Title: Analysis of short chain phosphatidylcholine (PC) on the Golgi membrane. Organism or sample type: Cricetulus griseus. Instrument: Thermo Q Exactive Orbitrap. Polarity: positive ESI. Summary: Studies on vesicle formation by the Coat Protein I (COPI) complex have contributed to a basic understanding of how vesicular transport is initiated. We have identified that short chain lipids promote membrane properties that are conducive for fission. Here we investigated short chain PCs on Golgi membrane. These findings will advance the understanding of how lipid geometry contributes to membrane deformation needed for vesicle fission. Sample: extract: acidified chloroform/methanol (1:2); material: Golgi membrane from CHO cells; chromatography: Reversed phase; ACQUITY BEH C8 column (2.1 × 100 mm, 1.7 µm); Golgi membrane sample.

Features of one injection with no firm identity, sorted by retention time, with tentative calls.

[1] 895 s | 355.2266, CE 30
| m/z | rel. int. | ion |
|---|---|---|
| 57.0707 | 421 | C4H9+ |
| 69.0706 | 237 | C5H9+ |
| 71.0498 | 215 | C4H7O+ |
| 71.0862 | 242 | C5H11+ |
| 83.0860 | 182 | C6H11+ |
| 91.0577 | 527 |  |
| 109.1013 | 245 | C8H13+ |
| 285.0089 | 246 |  |
| 299.1271 | 199 |  |
| 355.2258 | 999 | C23H31O3+ precursor |
Interpretation: Ion formula probably C23H31O3+. The call may need more than this one scan. Estimated probability 0.78. The spectrum may be mixed.

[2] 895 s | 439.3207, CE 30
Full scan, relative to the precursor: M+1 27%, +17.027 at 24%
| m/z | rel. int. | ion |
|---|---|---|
| 57.0707 | 999 | C4H9+ |
| 58.0740 | 44 |  |
| 69.0706 | 62 | C5H9+ |
| 71.0862 | 62 | C5H11+ |
| 83.0860 | 68 | C6H11+ |
| 95.0859 | 66 | C7H11+ |
| 109.1013 | 89 | C8H13+ |
| 123.1168 | 104 |  |
| 211.1112 | 187 | C15H15O+ |
| 267.1735 | 48 |  |
Interpretation: Ion formula probably C29H43O3+. Estimated probability 0.83.

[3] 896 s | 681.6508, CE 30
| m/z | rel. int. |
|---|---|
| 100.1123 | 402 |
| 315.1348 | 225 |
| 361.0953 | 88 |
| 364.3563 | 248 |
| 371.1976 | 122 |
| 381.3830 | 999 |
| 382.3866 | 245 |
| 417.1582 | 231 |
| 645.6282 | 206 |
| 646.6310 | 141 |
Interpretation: Ion formula probably C42H85N2O4+. The spectrum may be mixed.

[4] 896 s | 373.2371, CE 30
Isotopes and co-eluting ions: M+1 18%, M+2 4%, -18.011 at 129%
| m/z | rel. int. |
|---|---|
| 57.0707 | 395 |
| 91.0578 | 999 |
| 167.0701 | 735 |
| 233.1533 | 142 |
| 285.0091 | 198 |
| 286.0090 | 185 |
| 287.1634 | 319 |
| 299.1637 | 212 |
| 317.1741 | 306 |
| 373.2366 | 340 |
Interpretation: Ion formula probably C23H33O4+.

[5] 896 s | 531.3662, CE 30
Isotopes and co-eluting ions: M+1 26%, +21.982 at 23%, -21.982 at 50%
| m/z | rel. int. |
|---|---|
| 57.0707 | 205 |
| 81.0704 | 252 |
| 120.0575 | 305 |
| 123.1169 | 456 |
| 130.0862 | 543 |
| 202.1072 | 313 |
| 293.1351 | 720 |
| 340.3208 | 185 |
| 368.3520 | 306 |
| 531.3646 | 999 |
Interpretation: Fragments with one fitting formula: 130.0862 C6H12NO2+, 81.0704 C6H9+.

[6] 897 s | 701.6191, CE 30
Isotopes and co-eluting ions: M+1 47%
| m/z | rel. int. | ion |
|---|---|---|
| 105.0700 | 146 | C8H9+ |
| 117.0698 | 67 | C9H9+ |
| 131.0854 | 100 | C10H11+ |
| 145.1008 | 38 |  |
| 355.2986 | 141 |  |
| 367.2985 | 52 |  |
| 384.3251 | 999 |  |
| 385.3284 | 289 |  |
| 401.3515 | 198 |  |
| 402.3550 | 60 |  |
Interpretation: [M+H]+ of C44H80N2O4; a weak lead is CCCCCCC(O)CCCCCCCCCCC(=O)NCc1cccc(CNC(=O)CCCCCCCCCCC(O)CCCCCC)c1 or something close to it. Likely class: Fatty Acyls. Estimated probability 0.52.
Possible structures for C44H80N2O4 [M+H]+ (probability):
  CCCCCCC(O)CCCCCCCCCCC(=O)NCc1cccc(CNC(=O)CCCCCCCCCCC(O)CCCCCC)c1, p=0.52
  something else, p=0.48

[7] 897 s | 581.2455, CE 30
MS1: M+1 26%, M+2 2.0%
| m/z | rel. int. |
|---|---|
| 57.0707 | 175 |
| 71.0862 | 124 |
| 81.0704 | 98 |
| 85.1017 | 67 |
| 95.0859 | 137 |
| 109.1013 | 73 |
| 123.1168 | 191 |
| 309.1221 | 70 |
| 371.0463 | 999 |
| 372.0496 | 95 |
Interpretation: Fragments with one fitting formula: 109.1013 C8H13+, 95.0859 C7H11+, 85.1017 C6H13+, 81.0704 C6H9+, 71.0862 C5H11+.

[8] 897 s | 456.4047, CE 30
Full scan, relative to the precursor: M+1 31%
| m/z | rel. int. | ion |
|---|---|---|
| 57.0707 | 957 | C4H9+ |
| 123.1168 | 122 |  |
| 142.1224 | 999 | C8H16NO+ |
| 174.1485 | 460 | C9H20NO2+ |
| 184.1329 | 163 | C10H18NO2+ |
| 187.0750 | 510 |  |
| 215.0698 | 342 |  |
| 271.1322 | 499 |  |
| 283.2625 | 432 |  |
| 284.2661 | 119 |  |
Interpretation: Ion formula probably C27H54NO4+. Estimated probability 0.89.

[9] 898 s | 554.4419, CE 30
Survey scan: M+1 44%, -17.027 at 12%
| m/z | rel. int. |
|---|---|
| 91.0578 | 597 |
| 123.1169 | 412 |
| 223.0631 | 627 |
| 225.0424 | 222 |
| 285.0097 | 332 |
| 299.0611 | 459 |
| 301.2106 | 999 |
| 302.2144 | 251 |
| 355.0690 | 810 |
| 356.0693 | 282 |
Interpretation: Unassigned.

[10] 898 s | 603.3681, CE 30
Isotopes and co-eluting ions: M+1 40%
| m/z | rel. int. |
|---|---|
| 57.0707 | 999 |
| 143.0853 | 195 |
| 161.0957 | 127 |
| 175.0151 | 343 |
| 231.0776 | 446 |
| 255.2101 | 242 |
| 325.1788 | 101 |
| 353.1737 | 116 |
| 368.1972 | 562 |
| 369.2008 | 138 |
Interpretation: Ion formula probably C38H51O6+.

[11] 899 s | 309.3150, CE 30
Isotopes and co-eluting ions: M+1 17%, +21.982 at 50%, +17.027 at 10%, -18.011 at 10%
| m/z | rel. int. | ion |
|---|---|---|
| 57.0707 | 993 | C4H9+ |
| 69.0706 | 701 | C5H9+ |
| 71.0862 | 854 | C5H11+ |
| 83.0860 | 629 | C6H11+ |
| 85.1016 | 550 | C6H13+ |
| 95.0859 | 673 | C7H11+ |
| 97.1015 | 453 | C7H13+ |
| 109.1013 | 769 | C8H13+ |
| 123.1168 | 471 |  |
| 309.3144 | 999 | C21H41O+ precursor |
Interpretation: A weak lead: FOH 21:2, C21H40O, [M+H]+. Estimated probability 0.51.

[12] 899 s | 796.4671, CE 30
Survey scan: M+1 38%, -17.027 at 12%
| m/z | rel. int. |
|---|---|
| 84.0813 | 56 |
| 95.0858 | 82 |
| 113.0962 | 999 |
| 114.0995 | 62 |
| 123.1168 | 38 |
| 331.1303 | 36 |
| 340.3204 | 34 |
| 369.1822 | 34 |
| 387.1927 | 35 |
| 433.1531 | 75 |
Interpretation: Fragments with one fitting formula: 113.0962 C7H13O+, 95.0858 C7H11+, 84.0813 C5H10N+.

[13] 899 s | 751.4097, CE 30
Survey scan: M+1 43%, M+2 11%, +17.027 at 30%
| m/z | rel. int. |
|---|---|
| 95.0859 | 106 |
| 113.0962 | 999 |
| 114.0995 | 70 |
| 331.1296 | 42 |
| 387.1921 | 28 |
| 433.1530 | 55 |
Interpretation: Fragments with one fitting formula: 113.0962 C7H13O+, 95.0859 C7H11+.

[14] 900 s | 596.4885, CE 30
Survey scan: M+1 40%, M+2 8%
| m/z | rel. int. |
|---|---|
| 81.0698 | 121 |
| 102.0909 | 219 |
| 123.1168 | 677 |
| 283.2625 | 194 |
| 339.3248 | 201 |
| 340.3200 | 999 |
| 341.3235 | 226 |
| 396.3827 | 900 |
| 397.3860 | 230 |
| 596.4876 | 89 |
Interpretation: C35H66NO6+; most likely C35H65NO6 as [M+H]+. No structure assigned.

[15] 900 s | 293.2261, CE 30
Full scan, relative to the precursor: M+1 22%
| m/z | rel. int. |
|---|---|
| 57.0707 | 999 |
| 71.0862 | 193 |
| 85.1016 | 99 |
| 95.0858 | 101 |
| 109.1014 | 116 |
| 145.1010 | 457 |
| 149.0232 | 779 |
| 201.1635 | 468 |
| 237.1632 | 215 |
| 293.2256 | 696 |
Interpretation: Neutral losses: C4H8 to 237.1632. Fragments with one fitting formula: 145.1010 C11H13+, 109.1014 C8H13+, 95.0858 C7H11+, 85.1016 C6H13+, 71.0862 C5H11+.

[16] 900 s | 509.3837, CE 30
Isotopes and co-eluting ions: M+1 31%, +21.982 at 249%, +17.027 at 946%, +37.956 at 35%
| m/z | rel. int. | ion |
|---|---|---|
| 57.0707 | 999 | C4H9+ |
| 71.0862 | 504 | C5H11+ |
| 83.0860 | 378 | C6H11+ |
| 85.1017 | 407 | C6H13+ |
| 95.0859 | 543 | C7H11+ |
| 109.1013 | 442 | C8H13+ |
| 169.0857 | 805 | C9H13O3+ |
| 197.0806 | 534 | C10H13O4+ |
| 225.1482 | 687 | C13H21O3+ |
| 271.1532 | 653 |  |
Interpretation: Ion formula probably C30H53O6+. Estimated probability 0.89.

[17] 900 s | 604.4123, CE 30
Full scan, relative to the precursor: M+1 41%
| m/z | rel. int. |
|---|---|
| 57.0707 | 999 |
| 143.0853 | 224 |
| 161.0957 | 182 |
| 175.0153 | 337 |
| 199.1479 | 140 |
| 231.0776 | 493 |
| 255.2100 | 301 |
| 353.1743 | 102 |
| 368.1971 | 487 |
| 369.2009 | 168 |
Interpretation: Fragments with one fitting formula: 143.0853 C11H11+.

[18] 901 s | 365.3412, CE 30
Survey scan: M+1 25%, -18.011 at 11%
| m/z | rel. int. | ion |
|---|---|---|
| 57.0707 | 999 | C4H9+ |
| 69.0706 | 311 | C5H9+ |
| 71.0862 | 570 | C5H11+ |
| 83.0861 | 268 | C6H11+ |
| 85.1017 | 436 | C6H13+ |
| 95.0859 | 276 | C7H11+ |
| 109.1014 | 375 | C8H13+ |
| 113.0599 | 539 | C6H9O2+ |
| 123.1169 | 310 |  |
| 137.1323 | 240 | C10H17+ |
Interpretation: C24H45O2+; most likely C24H44O2 as [M+H]+. No structure assigned. Estimated probability 0.77.

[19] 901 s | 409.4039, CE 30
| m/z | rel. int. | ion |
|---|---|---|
| 57.0707 | 912 | C4H9+ |
| 69.0706 | 525 | C5H9+ |
| 83.0860 | 403 | C6H11+ |
| 97.1015 | 319 | C7H13+ |
| 109.1014 | 999 | C8H13+ |
| 123.1168 | 383 |  |
| 298.1922 | 382 |  |
| 311.1635 | 444 |  |
| 355.2420 | 411 |  |
| 367.2260 | 835 |  |
Interpretation: Ion formula probably C27H53O2+. Estimated probability 0.59. The spectrum may be mixed.

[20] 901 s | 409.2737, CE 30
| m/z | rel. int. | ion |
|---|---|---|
| 57.0707 | 999 | C4H9+ |
| 69.0706 | 545 | C5H9+ |
| 83.0860 | 491 | C6H11+ |
| 95.0859 | 405 | C7H11+ |
| 109.1013 | 531 | C8H13+ |
| 111.1170 | 339 | C8H15+ |
| 123.1168 | 432 |  |
| 298.1920 | 379 |  |
| 311.1635 | 473 |  |
| 367.2260 | 960 |  |
Interpretation: Ion formula probably C27H37O3+. Estimated probability 0.80. The spectrum may be mixed.

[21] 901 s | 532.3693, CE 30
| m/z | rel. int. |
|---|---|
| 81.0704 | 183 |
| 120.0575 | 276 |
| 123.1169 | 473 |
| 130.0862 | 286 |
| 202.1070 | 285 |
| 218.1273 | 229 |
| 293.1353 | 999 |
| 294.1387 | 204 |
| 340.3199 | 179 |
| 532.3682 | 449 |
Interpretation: Fragments with one fitting formula: 130.0862 C6H12NO2+, 81.0704 C6H9+. The spectrum may be mixed.

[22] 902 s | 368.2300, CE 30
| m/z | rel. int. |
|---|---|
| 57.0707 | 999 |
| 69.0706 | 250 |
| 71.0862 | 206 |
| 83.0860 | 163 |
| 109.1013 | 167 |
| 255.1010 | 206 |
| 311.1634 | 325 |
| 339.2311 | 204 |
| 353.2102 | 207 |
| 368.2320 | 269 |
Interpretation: Fragments with one fitting formula: 109.1013 C8H13+, 83.0860 C6H11+, 71.0862 C5H11+, 69.0706 C5H9+.

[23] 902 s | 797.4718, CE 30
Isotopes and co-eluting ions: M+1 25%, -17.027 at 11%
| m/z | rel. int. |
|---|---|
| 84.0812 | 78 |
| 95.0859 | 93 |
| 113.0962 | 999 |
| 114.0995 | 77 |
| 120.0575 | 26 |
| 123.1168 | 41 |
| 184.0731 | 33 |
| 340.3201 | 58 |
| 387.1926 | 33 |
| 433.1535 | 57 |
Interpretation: Fragments with one fitting formula: 113.0962 C7H13O+, 95.0859 C7H11+, 84.0812 C5H10N+.

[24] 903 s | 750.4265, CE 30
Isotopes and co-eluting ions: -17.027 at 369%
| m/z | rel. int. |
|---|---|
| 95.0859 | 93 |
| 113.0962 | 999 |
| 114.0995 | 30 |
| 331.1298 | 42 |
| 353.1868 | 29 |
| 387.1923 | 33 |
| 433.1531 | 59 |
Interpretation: Fragments with one fitting formula: 113.0962 C7H13O+, 95.0859 C7H11+.

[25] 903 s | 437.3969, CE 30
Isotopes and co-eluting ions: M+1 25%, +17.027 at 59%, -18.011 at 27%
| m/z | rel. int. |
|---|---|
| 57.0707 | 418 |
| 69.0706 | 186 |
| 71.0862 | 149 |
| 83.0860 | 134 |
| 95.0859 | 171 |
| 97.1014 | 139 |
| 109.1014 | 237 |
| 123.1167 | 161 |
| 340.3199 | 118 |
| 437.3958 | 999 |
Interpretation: Fragments with one fitting formula: 109.1014 C8H13+, 97.1014 C7H13+, 95.0859 C7H11+, 83.0860 C6H11+, 71.0862 C5H11+, 69.0706 C5H9+.

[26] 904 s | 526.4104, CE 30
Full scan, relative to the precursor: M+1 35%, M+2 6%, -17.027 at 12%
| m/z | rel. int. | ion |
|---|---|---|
| 57.0707 | 356 | C4H9+ |
| 71.0862 | 279 | C5H11+ |
| 81.0704 | 168 | C6H9+ |
| 85.1016 | 219 | C6H13+ |
| 95.0859 | 271 | C7H11+ |
| 109.1013 | 165 | C8H13+ |
| 169.0856 | 309 | C9H13O3+ |
| 197.0805 | 223 | C10H13O4+ |
| 225.1480 | 412 | C13H21O3+ |
| 271.1534 | 999 |  |
Interpretation: C30H56NO6+; most likely C30H52O6 as [M+NH4]+. No structure assigned. Estimated probability 0.96.

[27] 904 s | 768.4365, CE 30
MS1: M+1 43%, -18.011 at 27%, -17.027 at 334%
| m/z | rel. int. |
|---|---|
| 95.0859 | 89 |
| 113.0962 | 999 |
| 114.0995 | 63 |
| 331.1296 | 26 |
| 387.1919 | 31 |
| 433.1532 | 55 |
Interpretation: Fragments with one fitting formula: 113.0962 C7H13O+, 95.0859 C7H11+.

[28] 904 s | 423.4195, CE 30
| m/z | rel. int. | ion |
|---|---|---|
| 57.0707 | 999 | C4H9+ |
| 69.0705 | 117 | C5H9+ |
| 83.0860 | 103 | C6H11+ |
| 95.0858 | 92 | C7H11+ |
| 97.1014 | 104 | C7H13+ |
| 109.1013 | 97 | C8H13+ |
| 245.1530 | 501 |  |
| 283.1684 | 117 |  |
| 367.2257 | 87 |  |
| 369.2413 | 95 |  |
Interpretation: Ion formula probably C28H55O2+. Estimated probability 0.63. The spectrum may be mixed.

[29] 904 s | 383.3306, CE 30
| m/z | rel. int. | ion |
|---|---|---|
| 57.0707 | 999 | C4H9+ |
| 71.0862 | 218 | C5H11+ |
| 81.0704 | 239 | C6H9+ |
| 83.0860 | 278 | C6H11+ |
| 95.0859 | 270 | C7H11+ |
| 109.1014 | 277 | C8H13+ |
| 271.0959 | 218 |  |
| 327.1582 | 404 |  |
| 329.1741 | 280 |  |
| 383.3299 | 610 | C27H43O+ precursor |
Interpretation: Ion formula probably C27H43O+. Estimated probability 0.65. The spectrum may be mixed.

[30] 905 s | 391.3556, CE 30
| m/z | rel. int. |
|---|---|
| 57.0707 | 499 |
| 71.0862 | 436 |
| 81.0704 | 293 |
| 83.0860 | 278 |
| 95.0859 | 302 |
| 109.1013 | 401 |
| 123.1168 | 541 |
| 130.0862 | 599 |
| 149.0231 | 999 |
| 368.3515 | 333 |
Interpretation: Fragments with one fitting formula: 130.0862 C6H12NO2+, 109.1013 C8H13+, 95.0859 C7H11+, 83.0860 C6H11+, 81.0704 C6H9+, 71.0862 C5H11+. The spectrum may be mixed.

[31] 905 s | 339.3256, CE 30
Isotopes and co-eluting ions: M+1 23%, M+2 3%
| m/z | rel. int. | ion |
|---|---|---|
| 55.0551 | 256 | C4H7+ |
| 57.0707 | 999 | C4H9+ |
| 69.0706 | 254 | C5H9+ |
| 71.0862 | 868 | C5H11+ |
| 81.0704 | 476 | C6H9+ |
| 83.0860 | 678 | C6H11+ |
| 85.1016 | 654 | C6H13+ |
| 95.0859 | 728 | C7H11+ |
| 97.1015 | 421 | C7H13+ |
| 109.1013 | 438 | C8H13+ |
Interpretation: [M+H-H2O]+ of C22H44O3; a weak lead is 8-hydroxydocosanoic acid, CCCCCCCCCCCCCCC(O)CCCCCCC(=O)O or something close to it. Likely class: Fatty Acyls. Estimated probability 0.51.

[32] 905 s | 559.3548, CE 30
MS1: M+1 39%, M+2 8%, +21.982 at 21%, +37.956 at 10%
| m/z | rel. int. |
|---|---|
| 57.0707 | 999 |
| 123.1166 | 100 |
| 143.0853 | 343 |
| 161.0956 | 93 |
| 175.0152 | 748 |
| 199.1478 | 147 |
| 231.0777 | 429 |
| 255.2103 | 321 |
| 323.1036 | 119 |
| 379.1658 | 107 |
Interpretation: Fragments with one fitting formula: 143.0853 C11H11+.

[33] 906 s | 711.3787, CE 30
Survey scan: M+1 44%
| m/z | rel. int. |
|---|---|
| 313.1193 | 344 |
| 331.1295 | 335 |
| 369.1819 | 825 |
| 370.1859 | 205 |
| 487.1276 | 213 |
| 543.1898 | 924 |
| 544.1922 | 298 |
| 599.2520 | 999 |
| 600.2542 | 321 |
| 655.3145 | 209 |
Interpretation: Not annotated.

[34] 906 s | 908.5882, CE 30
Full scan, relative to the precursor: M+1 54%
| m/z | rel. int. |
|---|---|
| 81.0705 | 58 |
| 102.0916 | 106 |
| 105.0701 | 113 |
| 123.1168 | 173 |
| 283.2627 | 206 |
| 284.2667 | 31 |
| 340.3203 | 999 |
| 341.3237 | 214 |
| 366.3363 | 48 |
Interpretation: Fragments with one fitting formula: 105.0701 C8H9+, 102.0916 C5H12NO+, 81.0705 C6H9+.
